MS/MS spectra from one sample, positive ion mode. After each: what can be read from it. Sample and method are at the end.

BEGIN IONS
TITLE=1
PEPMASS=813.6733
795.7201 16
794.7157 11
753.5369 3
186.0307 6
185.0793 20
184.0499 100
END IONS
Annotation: Tentatively the lipid SM 42:3;O2 (C47H91N2O6P, [M+H]+). The selected precursor is its M+2 isotope peak. (p = 0.53). Observed at 22.3 min.

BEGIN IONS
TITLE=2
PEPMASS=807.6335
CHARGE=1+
807.6349 3 precursor
749.5660 7
748.5619 38 C42H80NNaO6P+ (C3H9N lost)
625.5730 17
624.5687 100
602.5875 2
584.5771 3
146.9819 12 C2H5NaO4P+
END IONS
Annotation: Tentatively the lipid SM 40:2;O2 (C45H89N2O6P, [M+Na]+). (p = 0.50). Observed at 22.3 min.

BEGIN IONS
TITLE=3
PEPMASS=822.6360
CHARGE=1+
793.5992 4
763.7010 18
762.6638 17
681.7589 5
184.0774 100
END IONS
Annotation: Tentative composition C48H89NO7P+. Observed at 22.3 min.

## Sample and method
Sample origin: Homo sapiens
Mass spectrometer: LTQ Velos ETD
Clinical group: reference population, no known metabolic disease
Method: LC-MS/MS lipidomics positive mode
Material: blood plasma
Dataset: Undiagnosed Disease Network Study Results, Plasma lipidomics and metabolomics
